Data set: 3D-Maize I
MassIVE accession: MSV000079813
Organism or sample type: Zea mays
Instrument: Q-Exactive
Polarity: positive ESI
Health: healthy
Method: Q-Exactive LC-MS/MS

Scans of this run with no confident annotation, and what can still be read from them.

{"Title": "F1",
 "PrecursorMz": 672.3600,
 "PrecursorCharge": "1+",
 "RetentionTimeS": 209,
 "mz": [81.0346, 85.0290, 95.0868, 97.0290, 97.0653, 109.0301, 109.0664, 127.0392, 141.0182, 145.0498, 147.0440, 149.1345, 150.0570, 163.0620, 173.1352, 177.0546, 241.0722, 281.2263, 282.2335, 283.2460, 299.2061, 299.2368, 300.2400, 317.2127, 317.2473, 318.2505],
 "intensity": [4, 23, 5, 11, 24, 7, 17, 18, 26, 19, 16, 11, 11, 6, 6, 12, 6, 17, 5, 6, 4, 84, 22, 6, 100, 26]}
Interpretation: Ion C33H54NO13+, likely [M+NH4]+ of C33H50O13; structure open. A better scan would help confirm this.
Peak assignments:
  81.0346 C5H5O+
  85.0290 C4H5O2+
  97.0290 C5H5O2+
  97.0653 C6H9O+
  127.0392 C6H7O3+
  141.0182 C6H5O4+
  145.0498 C6H9O4+
  147.0440 C9H7O2+
  177.0546 C10H9O3+
  241.0722 C11H13O6+
  281.2263 C21H29+
  299.2368 C21H31O+
  317.2127 C20H29O3+
  317.2473 C21H33O2+

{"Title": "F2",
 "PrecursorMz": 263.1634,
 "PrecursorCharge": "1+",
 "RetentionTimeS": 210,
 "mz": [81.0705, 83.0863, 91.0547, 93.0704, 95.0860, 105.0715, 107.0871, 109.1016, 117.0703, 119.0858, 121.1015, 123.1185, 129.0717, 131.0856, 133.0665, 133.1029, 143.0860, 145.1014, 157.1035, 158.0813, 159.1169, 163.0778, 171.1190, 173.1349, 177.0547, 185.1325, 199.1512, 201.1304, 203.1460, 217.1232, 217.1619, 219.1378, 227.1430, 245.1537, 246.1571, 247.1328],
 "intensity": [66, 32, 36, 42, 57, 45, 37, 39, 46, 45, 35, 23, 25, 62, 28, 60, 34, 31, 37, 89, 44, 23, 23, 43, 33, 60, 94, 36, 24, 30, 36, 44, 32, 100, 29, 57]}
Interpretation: Neutral losses: H2O to 245.1537, 2 H2O to 227.1430, C2H6O to 217.1232. Small ions: 159.1169 C12H15+, 145.1014 C11H13+, 143.0860 C11H11+, 131.0856 C10H11+, 121.1015 C9H13+, 119.0858 C9H11+, 117.0703 C9H9+, 109.1016 C8H13+, 95.0860 C7H11+, 93.0704 C7H9+, 91.0547 C7H7+, 83.0863 C6H11+, 81.0705 C6H9+. Commonly read as 91.0547 (benzyl or tropylium), though other structures fit.

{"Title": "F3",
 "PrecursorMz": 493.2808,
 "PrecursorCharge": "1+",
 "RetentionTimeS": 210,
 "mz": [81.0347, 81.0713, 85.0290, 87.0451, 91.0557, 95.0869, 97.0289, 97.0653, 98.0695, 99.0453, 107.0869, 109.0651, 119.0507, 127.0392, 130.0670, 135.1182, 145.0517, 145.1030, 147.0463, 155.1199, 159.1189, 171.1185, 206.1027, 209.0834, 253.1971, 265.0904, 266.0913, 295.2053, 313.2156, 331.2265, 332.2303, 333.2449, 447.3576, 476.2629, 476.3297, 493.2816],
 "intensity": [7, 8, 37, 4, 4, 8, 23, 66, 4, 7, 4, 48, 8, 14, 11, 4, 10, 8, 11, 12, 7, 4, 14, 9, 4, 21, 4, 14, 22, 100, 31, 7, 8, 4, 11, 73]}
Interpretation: Ion C27H41O8+, likely [M+H]+ of C27H40O8; structure open.
Peak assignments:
  85.0290 C4H5O2+
  87.0451 C4H7O2+
  97.0289 C5H5O2+
  97.0653 C6H9O+
  109.0651 C7H9O+
  127.0392 C6H7O3+
  295.2053 C21H27O+
  313.2156 C21H29O2+
  331.2265 C21H31O3+
  333.2449 C21H33O3+
  493.2816 C27H41O8+ (precursor)
Possible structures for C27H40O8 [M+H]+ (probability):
  Desoxycorticosterone glucoside, CC12CCC(=O)C=C1CCC1C2CCC2(C)C(C(=O)COC3OC(CO)C(O)C(O)C3O)CCC12: 30%
  CC=C1C(OC(=O)C(O)C(O)C(O)C(O)CO)CC2C3CCC4=CC(=O)CCC4(C)C3CCC12C: 8%
  CC12CCC(=O)C=C1CCC1C2CCC2(C)C(C(=O)COC(O)C(O)C(O)C(=O)CCO)CCC12: 7%
  something else: 55%

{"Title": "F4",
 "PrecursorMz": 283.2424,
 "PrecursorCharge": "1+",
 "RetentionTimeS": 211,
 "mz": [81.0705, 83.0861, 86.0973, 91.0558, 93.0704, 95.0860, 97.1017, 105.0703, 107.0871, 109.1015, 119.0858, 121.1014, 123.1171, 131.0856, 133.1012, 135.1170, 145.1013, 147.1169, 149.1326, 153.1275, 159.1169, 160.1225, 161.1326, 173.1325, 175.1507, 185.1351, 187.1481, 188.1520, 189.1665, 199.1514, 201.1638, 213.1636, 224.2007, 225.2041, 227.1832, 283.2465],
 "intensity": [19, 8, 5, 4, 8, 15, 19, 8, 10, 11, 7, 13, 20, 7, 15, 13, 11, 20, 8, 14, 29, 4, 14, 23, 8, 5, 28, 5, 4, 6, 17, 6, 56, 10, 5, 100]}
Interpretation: Small ions: 173.1325 C13H17+, 161.1326 C12H17+, 159.1169 C12H15+, 149.1326 C11H17+, 147.1169 C11H15+, 145.1013 C11H13+, 135.1170 C10H15+, 133.1012 C10H13+, 131.0856 C10H11+, 123.1171 C9H15+, 121.1014 C9H13+, 119.0858 C9H11+, 109.1015 C8H13+, 105.0703 C8H9+, 97.1017 C7H13+, 95.0860 C7H11+, 93.0704 C7H9+, 83.0861 C6H11+, 81.0705 C6H9+.

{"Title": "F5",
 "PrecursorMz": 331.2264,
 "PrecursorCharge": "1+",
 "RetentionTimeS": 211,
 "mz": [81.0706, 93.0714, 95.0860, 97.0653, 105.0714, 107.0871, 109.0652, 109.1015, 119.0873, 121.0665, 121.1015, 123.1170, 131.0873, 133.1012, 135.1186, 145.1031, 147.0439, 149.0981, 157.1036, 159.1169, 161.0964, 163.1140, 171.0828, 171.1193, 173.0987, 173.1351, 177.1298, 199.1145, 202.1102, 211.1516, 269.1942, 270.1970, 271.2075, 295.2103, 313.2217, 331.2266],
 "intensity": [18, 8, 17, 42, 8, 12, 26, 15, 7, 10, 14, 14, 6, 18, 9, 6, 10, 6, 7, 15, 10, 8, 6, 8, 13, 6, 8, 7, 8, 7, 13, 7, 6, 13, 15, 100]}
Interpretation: Composition C21H31O3+; not identified further.

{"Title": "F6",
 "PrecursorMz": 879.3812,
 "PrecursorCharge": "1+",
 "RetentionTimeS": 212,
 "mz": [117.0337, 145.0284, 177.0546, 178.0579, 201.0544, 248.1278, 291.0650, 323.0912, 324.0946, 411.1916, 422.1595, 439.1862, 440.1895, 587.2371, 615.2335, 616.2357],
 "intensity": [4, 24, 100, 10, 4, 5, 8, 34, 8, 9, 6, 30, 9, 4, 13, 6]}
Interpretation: Ion C48H55N4O12+, likely [M+H]+ of C48H54N4O12; structure open.
Peak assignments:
  145.0284 C9H5O2+
  177.0546 C10H9O3+
  248.1278 C14H18NO3+
  291.0650 C18H11O4+
  323.0912 C19H15O5+
  411.1916 C23H27N2O5+
  439.1862 C24H27N2O6+

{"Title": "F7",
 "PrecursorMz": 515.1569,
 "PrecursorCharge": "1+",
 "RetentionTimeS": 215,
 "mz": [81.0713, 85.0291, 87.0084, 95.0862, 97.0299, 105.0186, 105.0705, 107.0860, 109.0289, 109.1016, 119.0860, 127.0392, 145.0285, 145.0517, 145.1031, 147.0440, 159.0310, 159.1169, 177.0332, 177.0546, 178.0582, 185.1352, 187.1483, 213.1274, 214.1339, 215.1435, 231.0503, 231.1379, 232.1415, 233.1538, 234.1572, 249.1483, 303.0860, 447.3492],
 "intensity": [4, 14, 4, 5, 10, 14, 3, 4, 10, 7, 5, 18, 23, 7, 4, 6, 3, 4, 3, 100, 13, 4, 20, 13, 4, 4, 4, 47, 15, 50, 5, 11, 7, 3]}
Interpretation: Ion C26H27O11+, likely [M+H]+ of C26H26O11; structure open.
Peak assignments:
  85.0291 C4H5O2+
  95.0862 C7H11+
  105.0186 C3H5O4+
  109.0289 C6H5O2+
  109.1016 C8H13+
  119.0860 C9H11+
  127.0392 C6H7O3+
  145.0285 C9H5O2+
  147.0440 C9H7O2+
  159.1169 C12H15+
  177.0546 C10H9O3+
  187.1483 C14H19+
  213.1274 C15H17O+
  231.0503 C9H11O7+
  231.1379 C15H19O2+
  233.1538 C15H21O2+
  249.1483 C15H21O3+
  303.0860 C16H15O6+

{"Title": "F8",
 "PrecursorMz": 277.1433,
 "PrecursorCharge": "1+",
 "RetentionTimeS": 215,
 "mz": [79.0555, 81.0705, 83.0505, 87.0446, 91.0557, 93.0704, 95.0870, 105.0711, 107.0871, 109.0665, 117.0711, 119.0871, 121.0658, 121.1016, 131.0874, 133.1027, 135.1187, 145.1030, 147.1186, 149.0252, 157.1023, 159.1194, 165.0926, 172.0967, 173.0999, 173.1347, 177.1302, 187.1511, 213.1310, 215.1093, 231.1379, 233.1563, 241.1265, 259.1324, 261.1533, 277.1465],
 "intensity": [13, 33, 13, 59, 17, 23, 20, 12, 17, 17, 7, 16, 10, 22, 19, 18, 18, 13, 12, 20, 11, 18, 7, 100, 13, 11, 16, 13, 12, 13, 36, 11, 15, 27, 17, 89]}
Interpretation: Neutral losses: H2O to 259.1324, CH2O2 to 231.1379. Small ions: 157.1023 C12H13+, 121.1016 C9H13+, 121.0658 C8H9O+, 93.0704 C7H9+, 87.0446 C4H7O2+, 81.0705 C6H9+.

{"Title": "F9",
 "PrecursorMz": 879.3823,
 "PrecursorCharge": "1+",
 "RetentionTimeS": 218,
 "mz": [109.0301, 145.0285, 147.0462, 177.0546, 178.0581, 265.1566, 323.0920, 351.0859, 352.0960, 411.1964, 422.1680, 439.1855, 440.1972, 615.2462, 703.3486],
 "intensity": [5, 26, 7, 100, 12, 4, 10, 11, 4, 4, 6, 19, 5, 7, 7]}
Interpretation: Ion C48H55N4O12+, likely [M+H]+ of C48H54N4O12; structure open. A better scan would help confirm this.
Peak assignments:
  145.0285 C9H5O2+
  177.0546 C10H9O3+
  265.1566 C14H21N2O3+
  440.1972 C27H26N3O3+

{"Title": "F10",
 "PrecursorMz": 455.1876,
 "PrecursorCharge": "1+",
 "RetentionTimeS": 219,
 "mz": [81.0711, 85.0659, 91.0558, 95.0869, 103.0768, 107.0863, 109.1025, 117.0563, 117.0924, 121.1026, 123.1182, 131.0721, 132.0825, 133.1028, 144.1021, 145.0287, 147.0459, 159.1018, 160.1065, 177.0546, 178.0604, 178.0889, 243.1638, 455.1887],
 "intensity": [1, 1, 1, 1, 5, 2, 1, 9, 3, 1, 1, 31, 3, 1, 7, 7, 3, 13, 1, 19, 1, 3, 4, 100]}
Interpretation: Best ion formula, uncertain: C20H32NaO10+. Another ion of the same compound would help confirm this.

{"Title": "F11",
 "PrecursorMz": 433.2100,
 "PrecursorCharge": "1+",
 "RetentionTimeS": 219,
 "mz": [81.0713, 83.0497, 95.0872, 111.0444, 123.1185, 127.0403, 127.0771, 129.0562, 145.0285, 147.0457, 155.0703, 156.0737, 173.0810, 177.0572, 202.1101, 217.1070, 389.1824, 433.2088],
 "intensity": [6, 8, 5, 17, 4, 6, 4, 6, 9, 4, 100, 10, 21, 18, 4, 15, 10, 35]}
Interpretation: Small ions: 111.0444 C6H7O2+, 83.0497 C5H7O+.

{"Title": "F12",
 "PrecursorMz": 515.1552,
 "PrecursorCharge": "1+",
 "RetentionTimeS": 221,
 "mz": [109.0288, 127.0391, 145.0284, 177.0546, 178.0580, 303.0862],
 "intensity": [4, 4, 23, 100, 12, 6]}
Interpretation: Ion C26H27O11+, likely [M+H]+ of C26H26O11; structure open. Class: Cinnamic acids and derivatives.
Peak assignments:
  109.0288 C6H5O2+
  145.0284 C9H5O2+
  177.0546 C10H9O3+
  303.0862 C16H15O6+
Possible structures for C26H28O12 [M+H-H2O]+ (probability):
  COc1cc(C=CC(=O)OC2C(O)C(O)C(O)C(OC(=O)C=Cc3ccc(O)c(OC)c3)C2O)ccc1O: 9%
  COc1cc(C=CC(=O)OC2C(O)C(O)C(OC(=O)C=Cc3ccc(O)c(OC)c3)C(O)C2O)ccc1O: 6%
  something else: 85%

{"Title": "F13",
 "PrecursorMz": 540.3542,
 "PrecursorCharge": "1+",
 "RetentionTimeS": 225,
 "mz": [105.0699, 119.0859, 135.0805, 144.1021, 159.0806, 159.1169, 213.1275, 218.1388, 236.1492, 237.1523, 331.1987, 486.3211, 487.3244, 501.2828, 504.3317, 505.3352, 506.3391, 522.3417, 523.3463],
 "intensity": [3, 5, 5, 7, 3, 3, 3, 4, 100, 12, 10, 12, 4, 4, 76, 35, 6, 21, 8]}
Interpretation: Best ion formula, uncertain: C29H50NO8+.
Peak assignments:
  119.0859 C9H11+
  135.0805 C9H11O+
  144.1021 C7H14NO2+
  236.1492 C10H22NO5+
  486.3211 C29H44NO5+ (3 H2O lost)
  504.3317 C29H46NO6+ (2 H2O lost)
  522.3417 C29H48NO7+ (H2O lost)

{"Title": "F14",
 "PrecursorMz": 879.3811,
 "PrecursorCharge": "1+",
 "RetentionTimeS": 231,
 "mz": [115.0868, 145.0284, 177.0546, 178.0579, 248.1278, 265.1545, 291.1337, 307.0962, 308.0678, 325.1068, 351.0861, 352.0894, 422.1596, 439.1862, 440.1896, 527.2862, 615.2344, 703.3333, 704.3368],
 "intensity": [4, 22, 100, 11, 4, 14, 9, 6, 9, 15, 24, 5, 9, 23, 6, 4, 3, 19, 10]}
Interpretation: Ion C48H55N4O12+, likely [M+H]+ of C48H54N4O12; structure open.
Peak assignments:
  145.0284 C9H5O2+
  177.0546 C10H9O3+
  265.1545 C14H21N2O3+
  291.1337 C15H19N2O4+
  307.0962 C19H15O4+
  308.0678 C16H10N3O4+
  325.1068 C19H17O5+
  351.0861 C20H15O6+
  422.1596 C24H24NO6+
  439.1862 C24H27N2O6+

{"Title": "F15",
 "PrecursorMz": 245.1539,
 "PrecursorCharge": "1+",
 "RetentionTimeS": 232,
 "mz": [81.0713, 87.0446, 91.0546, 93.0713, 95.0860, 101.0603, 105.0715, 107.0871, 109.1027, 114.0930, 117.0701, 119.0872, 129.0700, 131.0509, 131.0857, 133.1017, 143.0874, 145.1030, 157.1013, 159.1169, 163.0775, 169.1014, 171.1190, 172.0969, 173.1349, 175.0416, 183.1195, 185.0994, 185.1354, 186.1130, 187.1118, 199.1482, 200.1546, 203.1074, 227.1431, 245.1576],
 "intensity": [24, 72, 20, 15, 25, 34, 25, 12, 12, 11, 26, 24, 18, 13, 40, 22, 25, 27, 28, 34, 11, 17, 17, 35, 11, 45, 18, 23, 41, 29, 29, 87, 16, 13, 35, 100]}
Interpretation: Neutral losses: H2O to 227.1431, C3H6 to 203.1074, CH2O2 to 199.1482. Small ions: 169.1014 C13H13+, 159.1169 C12H15+, 157.1013 C12H13+, 133.1017 C10H13+, 131.0857 C10H11+, 129.0700 C10H9+, 117.0701 C9H9+, 101.0603 C5H9O2+, 95.0860 C7H11+, 91.0546 C7H7+, 87.0446 C4H7O2+. Commonly read as 91.0546 (benzyl or tropylium), though other structures fit.

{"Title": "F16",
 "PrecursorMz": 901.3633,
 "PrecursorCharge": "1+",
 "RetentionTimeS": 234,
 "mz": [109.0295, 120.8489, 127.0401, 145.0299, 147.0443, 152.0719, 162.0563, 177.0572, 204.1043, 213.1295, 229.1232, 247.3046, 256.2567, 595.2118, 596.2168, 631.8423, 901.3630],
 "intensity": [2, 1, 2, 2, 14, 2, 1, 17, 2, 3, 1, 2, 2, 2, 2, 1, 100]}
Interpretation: Ion C48H54N4NaO12+, likely [M+Na]+ of C48H54N4O12; structure open. Another ion of the same compound would help confirm this.
Peak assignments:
  109.0295 C6H5O2+
  127.0401 C6H7O3+
  147.0443 C9H7O2+
  152.0719 C8H10NO2+
  162.0563 C9H8NO2+
  177.0572 C13H7N+•
  229.1232 C15H17O2+
  901.3630 C48H54N4NaO12+ (precursor)
